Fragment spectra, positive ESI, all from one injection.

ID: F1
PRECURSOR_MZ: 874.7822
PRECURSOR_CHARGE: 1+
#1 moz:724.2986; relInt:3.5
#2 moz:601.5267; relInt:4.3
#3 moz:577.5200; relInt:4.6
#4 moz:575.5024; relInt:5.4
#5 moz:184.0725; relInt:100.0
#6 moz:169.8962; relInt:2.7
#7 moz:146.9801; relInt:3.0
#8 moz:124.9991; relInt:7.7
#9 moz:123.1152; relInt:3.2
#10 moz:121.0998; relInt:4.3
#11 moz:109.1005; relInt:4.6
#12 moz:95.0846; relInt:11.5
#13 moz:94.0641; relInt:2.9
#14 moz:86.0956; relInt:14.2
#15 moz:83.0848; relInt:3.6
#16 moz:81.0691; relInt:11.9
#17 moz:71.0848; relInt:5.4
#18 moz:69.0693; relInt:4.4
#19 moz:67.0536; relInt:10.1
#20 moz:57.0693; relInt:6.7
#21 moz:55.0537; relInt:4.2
Fragments with one fitting formula: 95.0846 C7H11+, 86.0956 C5H12N+, 81.0691 C6H9+, 71.0848 C5H11+, 67.0536 C5H7+, 57.0693 C4H9+. RT = 14.1 min

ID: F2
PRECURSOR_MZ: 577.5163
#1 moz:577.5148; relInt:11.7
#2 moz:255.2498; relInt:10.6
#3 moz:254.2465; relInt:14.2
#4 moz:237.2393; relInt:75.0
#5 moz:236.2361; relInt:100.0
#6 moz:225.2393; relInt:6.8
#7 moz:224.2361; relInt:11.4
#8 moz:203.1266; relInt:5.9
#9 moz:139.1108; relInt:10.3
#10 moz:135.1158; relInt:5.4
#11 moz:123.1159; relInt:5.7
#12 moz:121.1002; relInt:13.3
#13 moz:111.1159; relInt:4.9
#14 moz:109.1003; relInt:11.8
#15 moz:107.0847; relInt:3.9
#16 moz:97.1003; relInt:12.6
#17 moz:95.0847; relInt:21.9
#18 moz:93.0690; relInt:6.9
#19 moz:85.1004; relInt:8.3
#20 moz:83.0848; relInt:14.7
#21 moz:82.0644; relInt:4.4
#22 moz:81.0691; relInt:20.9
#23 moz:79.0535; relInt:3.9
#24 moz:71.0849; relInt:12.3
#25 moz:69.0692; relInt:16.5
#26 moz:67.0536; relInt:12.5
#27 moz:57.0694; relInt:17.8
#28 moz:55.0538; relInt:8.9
Best ion formula, uncertain: C37H69O4+. Much of the strong signal is not assigned to this ion. RT = 14.1 min

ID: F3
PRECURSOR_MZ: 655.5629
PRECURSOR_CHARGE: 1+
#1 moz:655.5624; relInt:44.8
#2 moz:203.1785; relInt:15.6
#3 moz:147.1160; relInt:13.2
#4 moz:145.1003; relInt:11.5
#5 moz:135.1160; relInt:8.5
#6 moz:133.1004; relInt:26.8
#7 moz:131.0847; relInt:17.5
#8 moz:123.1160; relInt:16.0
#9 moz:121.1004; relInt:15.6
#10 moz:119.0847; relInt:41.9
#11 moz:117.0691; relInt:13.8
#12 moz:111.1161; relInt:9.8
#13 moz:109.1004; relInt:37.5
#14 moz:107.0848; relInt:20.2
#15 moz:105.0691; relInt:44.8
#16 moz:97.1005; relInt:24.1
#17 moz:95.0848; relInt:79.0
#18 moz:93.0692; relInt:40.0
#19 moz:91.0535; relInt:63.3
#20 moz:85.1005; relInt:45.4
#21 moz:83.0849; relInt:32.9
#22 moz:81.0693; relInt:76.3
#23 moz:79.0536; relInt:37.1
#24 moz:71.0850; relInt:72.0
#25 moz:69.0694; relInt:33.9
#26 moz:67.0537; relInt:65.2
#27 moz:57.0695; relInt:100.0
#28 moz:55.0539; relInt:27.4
Best ion formula, uncertain: C43H75O4+. RT = 14.2 min.
Fragment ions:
- m/z 55.0539 C4H7+
- m/z 57.0695 C4H9+
- m/z 67.0537 C5H7+
- m/z 69.0694 C5H9+
- m/z 71.0850 C5H11+
- m/z 79.0536 C6H7+
- m/z 81.0693 C6H9+
- m/z 83.0849 C6H11+
- m/z 85.1005 C6H13+
- m/z 91.0535 C7H7+
- m/z 93.0692 C7H9+
- m/z 95.0848 C7H11+
- m/z 97.1005 C7H13+
- m/z 105.0691 C8H9+
- m/z 107.0848 C8H11+
- m/z 109.1004 C8H13+
- m/z 111.1161 C8H15+
- m/z 117.0691 C9H9+
- m/z 119.0847 C9H11+
- m/z 121.1004 C9H13+
- m/z 123.1160 C9H15+
- m/z 131.0847 C10H11+
- m/z 133.1004 C10H13+
- m/z 135.1160 C10H15+
- m/z 145.1003 C11H13+
- m/z 147.1160 C11H15+
- m/z 203.1785 C15H23+
- m/z 655.5624 C43H75O4+ (precursor)

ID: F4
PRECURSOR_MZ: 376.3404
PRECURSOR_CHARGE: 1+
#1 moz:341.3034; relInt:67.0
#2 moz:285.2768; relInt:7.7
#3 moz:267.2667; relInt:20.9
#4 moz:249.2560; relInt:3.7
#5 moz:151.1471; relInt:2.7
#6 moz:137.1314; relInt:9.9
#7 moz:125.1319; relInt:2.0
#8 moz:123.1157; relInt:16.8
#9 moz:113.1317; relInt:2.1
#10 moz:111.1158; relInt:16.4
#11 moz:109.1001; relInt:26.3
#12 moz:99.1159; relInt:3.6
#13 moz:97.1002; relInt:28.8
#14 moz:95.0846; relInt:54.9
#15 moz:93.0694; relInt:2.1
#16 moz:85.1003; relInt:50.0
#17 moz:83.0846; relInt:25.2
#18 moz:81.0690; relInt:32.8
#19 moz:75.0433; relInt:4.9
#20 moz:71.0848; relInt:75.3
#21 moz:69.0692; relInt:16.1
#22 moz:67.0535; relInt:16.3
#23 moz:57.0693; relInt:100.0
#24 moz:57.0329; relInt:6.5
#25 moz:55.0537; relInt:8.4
A weak lead: MG 18:0, C21H42O4, [M+NH4]+. Confidence 0.52. RT = 14.2 min.
Fragment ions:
- m/z 55.0537 C4H7+
- m/z 57.0329 C3H5O+
- m/z 57.0693 C4H9+
- m/z 67.0535 C5H7+
- m/z 69.0692 C5H9+
- m/z 71.0848 C5H11+
- m/z 75.0433 C3H7O2+
- m/z 81.0690 C6H9+
- m/z 83.0846 C6H11+
- m/z 85.1003 C6H13+
- m/z 95.0846 C7H11+
- m/z 97.1002 C7H13+
- m/z 109.1001 C8H13+
- m/z 111.1158 C8H15+
- m/z 123.1157 C9H15+
- m/z 137.1314 C10H17+
- m/z 267.2667 C18H35O+
- m/z 285.2768 C18H37O2+ loss of C3H9NO2
- m/z 341.3034 C21H41O3+ loss of H2O + NH3

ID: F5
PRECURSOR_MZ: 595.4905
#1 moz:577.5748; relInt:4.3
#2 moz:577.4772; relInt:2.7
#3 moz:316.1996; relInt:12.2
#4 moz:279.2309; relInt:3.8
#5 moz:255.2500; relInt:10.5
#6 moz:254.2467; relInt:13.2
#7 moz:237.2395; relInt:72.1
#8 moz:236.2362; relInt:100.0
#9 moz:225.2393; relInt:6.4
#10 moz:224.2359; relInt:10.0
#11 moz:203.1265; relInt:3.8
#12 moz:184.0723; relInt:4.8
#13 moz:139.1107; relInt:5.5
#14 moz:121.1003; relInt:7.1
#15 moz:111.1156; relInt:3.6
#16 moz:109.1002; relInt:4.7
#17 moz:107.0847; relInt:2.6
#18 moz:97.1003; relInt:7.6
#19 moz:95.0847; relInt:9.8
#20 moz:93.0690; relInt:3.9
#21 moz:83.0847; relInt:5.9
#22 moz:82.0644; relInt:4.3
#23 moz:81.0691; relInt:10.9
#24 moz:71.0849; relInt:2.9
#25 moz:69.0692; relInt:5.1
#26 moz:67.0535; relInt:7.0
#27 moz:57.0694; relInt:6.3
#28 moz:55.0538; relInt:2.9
Best ion formula, uncertain: C36H67O6+. This scan alone may not settle the call. Much of the strong signal is not assigned to this ion. RT = 14.2 min

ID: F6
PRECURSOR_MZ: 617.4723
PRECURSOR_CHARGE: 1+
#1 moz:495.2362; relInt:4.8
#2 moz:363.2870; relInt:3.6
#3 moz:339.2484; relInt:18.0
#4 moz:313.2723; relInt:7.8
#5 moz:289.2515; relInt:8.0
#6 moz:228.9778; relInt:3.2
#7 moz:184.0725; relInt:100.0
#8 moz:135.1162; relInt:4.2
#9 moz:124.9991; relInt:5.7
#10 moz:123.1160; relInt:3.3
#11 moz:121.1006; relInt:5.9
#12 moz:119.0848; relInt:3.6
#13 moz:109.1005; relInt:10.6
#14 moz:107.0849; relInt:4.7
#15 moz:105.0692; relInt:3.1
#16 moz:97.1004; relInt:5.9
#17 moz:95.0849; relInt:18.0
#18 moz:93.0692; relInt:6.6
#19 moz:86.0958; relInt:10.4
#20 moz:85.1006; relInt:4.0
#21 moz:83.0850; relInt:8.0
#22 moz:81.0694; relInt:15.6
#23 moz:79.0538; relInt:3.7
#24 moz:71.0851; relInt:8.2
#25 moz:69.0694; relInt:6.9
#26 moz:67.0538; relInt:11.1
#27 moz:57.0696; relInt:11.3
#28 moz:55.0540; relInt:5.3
Fragments with one fitting formula: 121.1006 C9H13+, 109.1005 C8H13+, 97.1004 C7H13+, 95.0849 C7H11+, 93.0692 C7H9+, 86.0958 C5H12N+, 83.0850 C6H11+, 81.0694 C6H9+, 71.0851 C5H11+, 69.0694 C5H9+, 67.0538 C5H7+, 57.0696 C4H9+, 55.0540 C4H7+. RT = 14.2 min

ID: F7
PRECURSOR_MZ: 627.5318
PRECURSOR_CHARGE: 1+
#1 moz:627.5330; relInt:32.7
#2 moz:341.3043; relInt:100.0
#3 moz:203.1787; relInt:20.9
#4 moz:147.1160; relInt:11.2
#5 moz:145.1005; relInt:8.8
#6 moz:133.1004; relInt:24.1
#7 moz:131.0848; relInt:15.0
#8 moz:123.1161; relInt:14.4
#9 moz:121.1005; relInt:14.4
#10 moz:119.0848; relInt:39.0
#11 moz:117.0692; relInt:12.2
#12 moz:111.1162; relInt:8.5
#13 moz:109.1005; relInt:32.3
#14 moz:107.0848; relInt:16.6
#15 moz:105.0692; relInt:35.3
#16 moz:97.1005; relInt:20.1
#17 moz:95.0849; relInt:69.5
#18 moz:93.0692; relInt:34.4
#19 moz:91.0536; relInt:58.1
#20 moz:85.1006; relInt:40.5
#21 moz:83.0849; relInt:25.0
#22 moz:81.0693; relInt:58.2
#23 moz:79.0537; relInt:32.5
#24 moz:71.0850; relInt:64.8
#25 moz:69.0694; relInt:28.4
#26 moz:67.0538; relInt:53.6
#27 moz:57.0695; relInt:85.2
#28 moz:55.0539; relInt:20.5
Best ion formula, uncertain: C41H71O4+. Confidence 0.51. RT = 14.2 min.
Fragment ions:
- m/z 55.0539 C4H7+
- m/z 57.0695 C4H9+
- m/z 67.0538 C5H7+
- m/z 69.0694 C5H9+
- m/z 71.0850 C5H11+
- m/z 79.0537 C6H7+
- m/z 81.0693 C6H9+
- m/z 83.0849 C6H11+
- m/z 85.1006 C6H13+
- m/z 91.0536 C7H7+
- m/z 93.0692 C7H9+
- m/z 95.0849 C7H11+
- m/z 97.1005 C7H13+
- m/z 105.0692 C8H9+
- m/z 107.0848 C8H11+
- m/z 109.1005 C8H13+
- m/z 111.1162 C8H15+
- m/z 117.0692 C9H9+
- m/z 119.0848 C9H11+
- m/z 121.1005 C9H13+
- m/z 123.1161 C9H15+
- m/z 131.0848 C10H11+
- m/z 133.1004 C10H13+
- m/z 145.1005 C11H13+
- m/z 147.1160 C11H15+
- m/z 203.1787 C15H23+
- m/z 627.5330 C41H71O4+ (precursor)

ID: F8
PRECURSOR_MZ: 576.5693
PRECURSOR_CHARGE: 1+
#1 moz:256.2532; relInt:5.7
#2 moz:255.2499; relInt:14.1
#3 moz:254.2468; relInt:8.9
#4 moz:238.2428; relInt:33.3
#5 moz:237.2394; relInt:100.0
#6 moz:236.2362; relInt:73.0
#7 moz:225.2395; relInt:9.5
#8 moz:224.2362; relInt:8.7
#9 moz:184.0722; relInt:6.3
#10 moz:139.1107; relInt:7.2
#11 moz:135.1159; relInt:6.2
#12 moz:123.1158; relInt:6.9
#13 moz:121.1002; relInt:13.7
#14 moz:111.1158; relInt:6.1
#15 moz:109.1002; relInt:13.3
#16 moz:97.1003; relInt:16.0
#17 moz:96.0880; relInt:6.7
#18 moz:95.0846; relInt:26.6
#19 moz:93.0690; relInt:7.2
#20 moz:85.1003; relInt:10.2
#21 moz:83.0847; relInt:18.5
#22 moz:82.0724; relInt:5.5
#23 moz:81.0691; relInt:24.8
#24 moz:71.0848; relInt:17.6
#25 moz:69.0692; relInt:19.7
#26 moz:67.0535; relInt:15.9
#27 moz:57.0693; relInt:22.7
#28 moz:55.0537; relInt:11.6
Best ion formula, uncertain: C38H74NO2+. Confidence 0.79. RT = 14.2 min.
Fragment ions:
- m/z 55.0537 C4H7+
- m/z 57.0693 C4H9+
- m/z 67.0535 C5H7+
- m/z 69.0692 C5H9+
- m/z 71.0848 C5H11+
- m/z 81.0691 C6H9+
- m/z 83.0847 C6H11+
- m/z 85.1003 C6H13+
- m/z 93.0690 C7H9+
- m/z 95.0846 C7H11+
- m/z 97.1003 C7H13+
- m/z 109.1002 C8H13+
- m/z 111.1158 C8H15+
- m/z 121.1002 C9H13+
- m/z 123.1158 C9H15+
- m/z 135.1159 C10H15+
- m/z 139.1107 C9H15O+
- m/z 224.2362 C15H30N+
- m/z 236.2362 C16H30N+
- m/z 254.2468 C16H32NO+

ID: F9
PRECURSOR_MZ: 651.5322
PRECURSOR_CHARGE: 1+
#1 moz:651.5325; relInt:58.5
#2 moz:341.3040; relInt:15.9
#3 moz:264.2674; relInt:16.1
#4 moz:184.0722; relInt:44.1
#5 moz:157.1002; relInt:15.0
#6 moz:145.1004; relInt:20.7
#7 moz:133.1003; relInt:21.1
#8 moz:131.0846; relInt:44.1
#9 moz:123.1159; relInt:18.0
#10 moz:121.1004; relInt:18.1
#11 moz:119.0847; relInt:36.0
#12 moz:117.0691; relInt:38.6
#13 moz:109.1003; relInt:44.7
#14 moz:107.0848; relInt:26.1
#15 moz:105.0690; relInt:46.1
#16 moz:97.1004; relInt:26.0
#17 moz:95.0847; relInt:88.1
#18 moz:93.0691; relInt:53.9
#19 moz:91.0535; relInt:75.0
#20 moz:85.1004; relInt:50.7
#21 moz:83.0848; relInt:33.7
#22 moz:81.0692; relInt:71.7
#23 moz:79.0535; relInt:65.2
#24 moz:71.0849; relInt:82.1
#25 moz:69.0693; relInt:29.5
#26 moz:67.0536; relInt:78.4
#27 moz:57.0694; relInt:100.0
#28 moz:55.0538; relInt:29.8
Candidate ion formulas, none certain: C43H71O4+ (100% of fragment height). Assuming C43H71O4+: fragments: 157.1002 C12H13+, 145.1004 C11H13+, 133.1003 C10H13+, 131.0846 C10H11+, 123.1159 C9H15+, 121.1004 C9H13+, 119.0847 C9H11+, 117.0691 C9H9+, 109.1003 C8H13+, 107.0848 C8H11+, 105.0690 C8H9+, 97.1004 C7H13+, 95.0847 C7H11+, 93.0691 C7H9+, 91.0535 C7H7+, 85.1004 C6H13+, 83.0848 C6H11+, 81.0692 C6H9+, 79.0535 C6H7+, 71.0849 C5H11+, 69.0693 C5H9+, 67.0536 C5H7+, 57.0694 C4H9+, 55.0538 C4H7+. RT = 14.2 min

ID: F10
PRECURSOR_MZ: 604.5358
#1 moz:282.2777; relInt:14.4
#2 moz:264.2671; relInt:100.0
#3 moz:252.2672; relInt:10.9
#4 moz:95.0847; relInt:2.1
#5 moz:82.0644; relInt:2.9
Best ion formula, uncertain: C39H71O4+. What was isolated is the M+1 isotope of that ion. RT = 14.2 min

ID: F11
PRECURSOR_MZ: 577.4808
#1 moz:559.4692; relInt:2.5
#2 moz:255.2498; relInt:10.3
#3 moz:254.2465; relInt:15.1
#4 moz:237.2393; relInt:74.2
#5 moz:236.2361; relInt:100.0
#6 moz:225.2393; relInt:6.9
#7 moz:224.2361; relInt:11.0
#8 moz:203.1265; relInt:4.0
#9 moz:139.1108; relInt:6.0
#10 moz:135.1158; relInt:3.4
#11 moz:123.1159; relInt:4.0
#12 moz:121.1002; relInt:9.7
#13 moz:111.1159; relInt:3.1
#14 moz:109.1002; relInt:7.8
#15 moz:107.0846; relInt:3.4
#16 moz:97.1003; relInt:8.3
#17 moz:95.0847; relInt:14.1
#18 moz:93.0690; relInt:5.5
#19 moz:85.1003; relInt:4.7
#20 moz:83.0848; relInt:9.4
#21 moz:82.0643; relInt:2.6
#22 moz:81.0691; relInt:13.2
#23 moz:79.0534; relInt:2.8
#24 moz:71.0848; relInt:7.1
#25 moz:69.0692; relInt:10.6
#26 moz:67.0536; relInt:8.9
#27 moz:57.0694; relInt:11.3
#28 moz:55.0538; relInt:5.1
Ion formula C36H65O5+; adduct and structure open. This scan alone may not settle the call. Much of the strong signal is not assigned to this ion. RT = 14.2 min

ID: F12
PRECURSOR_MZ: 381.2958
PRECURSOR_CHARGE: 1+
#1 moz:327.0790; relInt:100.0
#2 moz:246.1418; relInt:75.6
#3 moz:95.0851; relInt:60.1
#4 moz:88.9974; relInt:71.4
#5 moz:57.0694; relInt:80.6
Best ion formula, uncertain: C21H42NaO4+. Another ion of the same compound would help confirm this. Much of the strong signal is not assigned to this ion. RT = 14.2 min

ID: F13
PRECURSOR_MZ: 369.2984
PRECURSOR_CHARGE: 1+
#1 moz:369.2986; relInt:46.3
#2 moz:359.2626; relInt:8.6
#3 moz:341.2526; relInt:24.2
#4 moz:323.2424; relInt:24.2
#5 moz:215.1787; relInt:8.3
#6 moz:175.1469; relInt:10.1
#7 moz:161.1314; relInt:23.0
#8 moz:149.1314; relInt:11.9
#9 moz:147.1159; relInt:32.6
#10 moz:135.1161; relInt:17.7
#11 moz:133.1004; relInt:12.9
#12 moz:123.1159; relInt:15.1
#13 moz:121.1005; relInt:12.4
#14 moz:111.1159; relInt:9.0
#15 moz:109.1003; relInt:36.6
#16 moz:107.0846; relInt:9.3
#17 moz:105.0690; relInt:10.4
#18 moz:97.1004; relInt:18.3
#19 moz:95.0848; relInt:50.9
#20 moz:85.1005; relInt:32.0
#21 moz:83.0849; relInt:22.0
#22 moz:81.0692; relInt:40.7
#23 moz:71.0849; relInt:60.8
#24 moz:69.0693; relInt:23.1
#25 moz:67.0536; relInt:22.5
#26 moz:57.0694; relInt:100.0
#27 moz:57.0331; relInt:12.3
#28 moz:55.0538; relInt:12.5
Ion C22H41O4+, likely [M+H]+ of C22H40O4; structure open. Confidence 0.76. RT = 14.2 min.
Fragment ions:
- m/z 55.0538 C4H7+
- m/z 57.0331 C3H5O+
- m/z 57.0694 C4H9+
- m/z 67.0536 C5H7+
- m/z 69.0693 C5H9+
- m/z 71.0849 C5H11+
- m/z 81.0692 C6H9+
- m/z 83.0849 C6H11+
- m/z 85.1005 C6H13+
- m/z 95.0848 C7H11+
- m/z 97.1004 C7H13+
- m/z 105.0690 C8H9+
- m/z 107.0846 C8H11+
- m/z 109.1003 C8H13+
- m/z 111.1159 C8H15+
- m/z 121.1005 C9H13+
- m/z 123.1159 C9H15+
- m/z 133.1004 C10H13+
- m/z 135.1161 C10H15+
- m/z 147.1159 C11H15+
- m/z 149.1314 C11H17+
- m/z 161.1314 C12H17+
- m/z 175.1469 C13H19+
- m/z 369.2986 C22H41O4+ (precursor)
Candidates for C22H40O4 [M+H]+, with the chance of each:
- [(3S)-2-oxooxolan-3-yl] octadecanoate, CCCCCCCCCCCCCCCCCC(=O)OC1CCOC1=O (0.27)
- other (0.73)

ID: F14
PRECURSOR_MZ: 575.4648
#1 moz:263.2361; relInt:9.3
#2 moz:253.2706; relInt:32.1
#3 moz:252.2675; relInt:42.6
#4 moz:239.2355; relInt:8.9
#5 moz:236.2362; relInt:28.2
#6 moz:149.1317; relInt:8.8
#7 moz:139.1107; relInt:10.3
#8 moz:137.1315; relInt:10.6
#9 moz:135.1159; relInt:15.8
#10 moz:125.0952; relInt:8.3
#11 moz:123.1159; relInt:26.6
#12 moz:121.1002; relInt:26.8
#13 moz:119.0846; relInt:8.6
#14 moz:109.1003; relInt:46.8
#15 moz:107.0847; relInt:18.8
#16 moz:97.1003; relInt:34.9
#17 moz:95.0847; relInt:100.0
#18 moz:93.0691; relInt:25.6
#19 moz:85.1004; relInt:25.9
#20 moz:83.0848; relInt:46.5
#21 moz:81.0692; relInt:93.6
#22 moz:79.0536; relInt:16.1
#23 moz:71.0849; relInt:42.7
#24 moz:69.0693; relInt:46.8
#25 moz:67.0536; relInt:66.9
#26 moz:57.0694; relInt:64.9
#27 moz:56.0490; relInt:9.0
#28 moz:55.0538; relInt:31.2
Best ion formula, uncertain: C36H63O5+. RT = 14.2 min.
Fragment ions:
- m/z 55.0538 C4H7+
- m/z 57.0694 C4H9+
- m/z 67.0536 C5H7+
- m/z 69.0693 C5H9+
- m/z 71.0849 C5H11+
- m/z 79.0536 C6H7+
- m/z 81.0692 C6H9+
- m/z 83.0848 C6H11+
- m/z 85.1004 C6H13+
- m/z 93.0691 C7H9+
- m/z 95.0847 C7H11+
- m/z 97.1003 C7H13+
- m/z 107.0847 C8H11+
- m/z 109.1003 C8H13+
- m/z 119.0846 C9H11+
- m/z 121.1002 C9H13+
- m/z 123.1159 C9H15+
- m/z 125.0952 C8H13O+
- m/z 135.1159 C10H15+
- m/z 137.1315 C10H17+
- m/z 139.1107 C9H15O+
- m/z 149.1317 C11H17+
- m/z 239.2355 C16H31O+

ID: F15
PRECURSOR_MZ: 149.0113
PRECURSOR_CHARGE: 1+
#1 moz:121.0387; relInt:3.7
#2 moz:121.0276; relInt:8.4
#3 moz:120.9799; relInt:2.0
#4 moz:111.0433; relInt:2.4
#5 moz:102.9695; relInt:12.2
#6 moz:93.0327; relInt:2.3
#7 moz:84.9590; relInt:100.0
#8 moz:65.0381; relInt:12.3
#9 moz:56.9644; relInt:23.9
Reads as calcium adduct ion (CaC3H9O4+). This scan alone may not settle the call. Confidence 0.94. RT = 14.2 min

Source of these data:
Species: Homo sapiens
Mass spectrometer: Orbitrap Fusion Lumos
Sample metadata: material: plasma (NIST RM 8231 suite); group: suite 1 material A; method: C18 HSS T3, positive mode; extract: cold ethanol protein precipitation
Dataset: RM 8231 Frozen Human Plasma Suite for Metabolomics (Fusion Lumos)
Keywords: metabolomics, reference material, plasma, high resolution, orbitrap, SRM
